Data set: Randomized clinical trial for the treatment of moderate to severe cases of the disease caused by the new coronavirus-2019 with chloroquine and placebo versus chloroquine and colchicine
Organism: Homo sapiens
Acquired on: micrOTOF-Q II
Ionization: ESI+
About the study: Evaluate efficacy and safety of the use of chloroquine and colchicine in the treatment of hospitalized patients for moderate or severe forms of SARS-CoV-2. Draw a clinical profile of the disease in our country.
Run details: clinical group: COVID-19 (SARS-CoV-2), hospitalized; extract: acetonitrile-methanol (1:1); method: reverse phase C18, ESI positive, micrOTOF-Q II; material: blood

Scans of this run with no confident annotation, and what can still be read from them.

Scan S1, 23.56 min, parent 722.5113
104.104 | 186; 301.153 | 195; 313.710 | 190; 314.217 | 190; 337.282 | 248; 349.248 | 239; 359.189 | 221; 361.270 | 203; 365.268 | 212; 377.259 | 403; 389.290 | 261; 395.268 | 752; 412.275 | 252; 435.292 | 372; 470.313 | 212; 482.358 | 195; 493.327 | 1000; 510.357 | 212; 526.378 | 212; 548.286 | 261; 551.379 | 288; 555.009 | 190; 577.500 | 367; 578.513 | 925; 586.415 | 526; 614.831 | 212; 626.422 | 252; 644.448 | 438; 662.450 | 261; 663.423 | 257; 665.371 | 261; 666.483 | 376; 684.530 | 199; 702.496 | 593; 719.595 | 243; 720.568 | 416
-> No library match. Ranked ion formulas (unconfirmed): C41H73NO7P+ 0.20.

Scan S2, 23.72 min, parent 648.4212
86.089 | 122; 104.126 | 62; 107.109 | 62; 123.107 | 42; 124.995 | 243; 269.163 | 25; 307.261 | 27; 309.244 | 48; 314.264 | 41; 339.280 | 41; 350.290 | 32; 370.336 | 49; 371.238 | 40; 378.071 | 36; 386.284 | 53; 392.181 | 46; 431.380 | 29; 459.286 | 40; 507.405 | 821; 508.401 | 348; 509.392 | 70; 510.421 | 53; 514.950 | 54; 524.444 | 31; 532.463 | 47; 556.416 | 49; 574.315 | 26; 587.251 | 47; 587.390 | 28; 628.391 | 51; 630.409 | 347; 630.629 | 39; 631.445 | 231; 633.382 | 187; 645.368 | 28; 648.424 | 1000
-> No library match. Ranked ion formulas (unconfirmed): C33H63NO9P+ 0.57; C35H58N3O8+ 0.14; C32H62N3O8S+ 0.14. If right, neutral C33H62NO9P, [M+H]+. Under C33H63NO9P+: assigned ions: 630.409 C33H61NO8P+, 509.392 C27H58O6P+, 508.401 C30H54NO5+, 507.405 C31H55O5+, 459.286 C24H44O6P+, 392.181 C17H31NO7P+, 386.284 C21H41NO3P+, 371.238 C20H35O6+. Precursor loses H2O to 630.409, C2H8NO4P to 507.405.

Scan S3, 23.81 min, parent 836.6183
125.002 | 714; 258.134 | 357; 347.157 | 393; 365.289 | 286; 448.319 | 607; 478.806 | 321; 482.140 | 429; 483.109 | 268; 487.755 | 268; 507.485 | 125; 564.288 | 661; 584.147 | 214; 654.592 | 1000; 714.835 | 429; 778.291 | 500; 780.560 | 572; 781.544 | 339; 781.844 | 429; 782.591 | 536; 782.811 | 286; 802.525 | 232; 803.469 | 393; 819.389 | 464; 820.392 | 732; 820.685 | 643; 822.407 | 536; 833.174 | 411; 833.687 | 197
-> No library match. No formula scored well. Precursor loses 3 H2O to 782.591, C4H8 to 780.560.

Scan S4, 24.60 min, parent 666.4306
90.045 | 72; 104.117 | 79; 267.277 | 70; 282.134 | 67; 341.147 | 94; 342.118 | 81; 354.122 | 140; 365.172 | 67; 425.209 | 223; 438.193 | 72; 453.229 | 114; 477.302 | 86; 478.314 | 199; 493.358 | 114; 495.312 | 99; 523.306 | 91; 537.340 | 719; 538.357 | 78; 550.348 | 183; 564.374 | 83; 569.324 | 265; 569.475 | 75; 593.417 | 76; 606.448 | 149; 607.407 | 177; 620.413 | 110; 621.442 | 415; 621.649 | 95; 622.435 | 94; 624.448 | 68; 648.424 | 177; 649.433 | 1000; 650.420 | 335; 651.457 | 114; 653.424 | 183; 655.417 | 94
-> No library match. No formula scored well. Precursor loses H2O to 648.424. By mass alone: 104.117 C4H14N3+.

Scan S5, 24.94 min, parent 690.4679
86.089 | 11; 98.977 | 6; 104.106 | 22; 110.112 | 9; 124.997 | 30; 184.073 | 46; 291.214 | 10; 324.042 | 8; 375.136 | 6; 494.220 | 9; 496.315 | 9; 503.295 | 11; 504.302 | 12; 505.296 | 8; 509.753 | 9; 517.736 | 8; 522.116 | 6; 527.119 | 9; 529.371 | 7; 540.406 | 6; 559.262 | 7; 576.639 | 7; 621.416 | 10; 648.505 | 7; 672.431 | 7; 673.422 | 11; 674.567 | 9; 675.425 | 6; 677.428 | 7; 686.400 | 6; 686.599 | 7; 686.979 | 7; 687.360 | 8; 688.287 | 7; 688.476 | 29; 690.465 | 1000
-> Tentatively the lipid PS 30:0 (C36H70NO10P, [M+H-H2O]+).

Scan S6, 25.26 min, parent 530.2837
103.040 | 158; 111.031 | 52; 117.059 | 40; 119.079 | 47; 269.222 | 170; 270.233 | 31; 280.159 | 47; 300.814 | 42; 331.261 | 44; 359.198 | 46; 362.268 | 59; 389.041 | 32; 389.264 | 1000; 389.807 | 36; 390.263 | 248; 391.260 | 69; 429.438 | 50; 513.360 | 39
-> C26H45NO8P+; most likely C26H44NO8P as [M+H]+. No structure assigned. Class: Glycerophospholipids. This scan alone may not settle the call. Estimated probability 0.92.
Annotated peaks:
  391.260 = C20H40O5P+ loss of C6H5NO3
  390.263 = C23H36NO4+ loss of C3H9O4P
  389.264 = C24H37O4+ loss of C2H8NO4P
  362.268 = C22H36NO3+ loss of C4H9O5P
  359.198 = C18H32O5P+ loss of C8H13NO3
  331.261 = C22H35O2+ loss of C4H10NO6P
  103.040 = C4H7O3+
Candidates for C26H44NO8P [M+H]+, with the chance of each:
  CCCCCC=CCC=CCC=CCC=CCCCC(=O)OC(COC=O)COP(=O)(O)OCCN (in silico) (9%)
  CCCCCC=CCC=CCC=CCC=CCCCC(=O)OCC(COP(=O)(O)OCCN)OC=O (in silico) (7%)
  something else (84%)

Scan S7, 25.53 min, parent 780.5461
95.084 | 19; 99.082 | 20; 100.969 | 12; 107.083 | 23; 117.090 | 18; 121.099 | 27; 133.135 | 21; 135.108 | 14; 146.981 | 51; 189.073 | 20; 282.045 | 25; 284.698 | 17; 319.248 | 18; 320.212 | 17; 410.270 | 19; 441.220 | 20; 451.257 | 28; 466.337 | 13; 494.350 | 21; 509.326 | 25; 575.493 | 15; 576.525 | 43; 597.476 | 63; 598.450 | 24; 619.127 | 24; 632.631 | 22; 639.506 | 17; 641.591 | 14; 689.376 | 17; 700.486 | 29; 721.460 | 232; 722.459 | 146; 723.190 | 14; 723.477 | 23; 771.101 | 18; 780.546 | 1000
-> Best ion formula, uncertain: C42H80NNaO8P+. Another ion of the same compound would help confirm this.

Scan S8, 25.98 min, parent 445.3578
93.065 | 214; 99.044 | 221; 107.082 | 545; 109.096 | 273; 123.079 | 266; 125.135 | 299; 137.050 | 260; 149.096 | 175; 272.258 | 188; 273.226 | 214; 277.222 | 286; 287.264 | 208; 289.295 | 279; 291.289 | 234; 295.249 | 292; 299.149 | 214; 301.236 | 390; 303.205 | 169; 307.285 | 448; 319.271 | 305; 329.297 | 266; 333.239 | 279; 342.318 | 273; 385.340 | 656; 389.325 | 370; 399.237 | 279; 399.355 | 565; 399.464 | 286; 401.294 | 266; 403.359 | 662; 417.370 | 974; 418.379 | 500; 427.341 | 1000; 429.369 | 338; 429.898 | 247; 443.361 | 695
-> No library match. No formula scored well. Precursor loses CH2O2 to 399.355, C2H4O2 to 385.340.

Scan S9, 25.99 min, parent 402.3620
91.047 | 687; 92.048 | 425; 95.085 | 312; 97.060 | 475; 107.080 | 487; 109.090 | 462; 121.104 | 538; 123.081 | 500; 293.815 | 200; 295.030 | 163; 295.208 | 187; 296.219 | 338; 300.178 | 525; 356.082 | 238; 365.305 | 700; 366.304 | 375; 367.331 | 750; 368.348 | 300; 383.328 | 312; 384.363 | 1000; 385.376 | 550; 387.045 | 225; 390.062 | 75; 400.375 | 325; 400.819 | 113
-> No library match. No formula scored well. By mass alone: 123.081 C8H11O+, 107.080 C3H11N2O2+.

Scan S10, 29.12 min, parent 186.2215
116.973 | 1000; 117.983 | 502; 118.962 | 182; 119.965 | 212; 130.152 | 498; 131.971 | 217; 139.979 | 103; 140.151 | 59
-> Best ion formula, uncertain: C12H28N+. Some main peaks are unassigned, so the spectrum may be mixed.
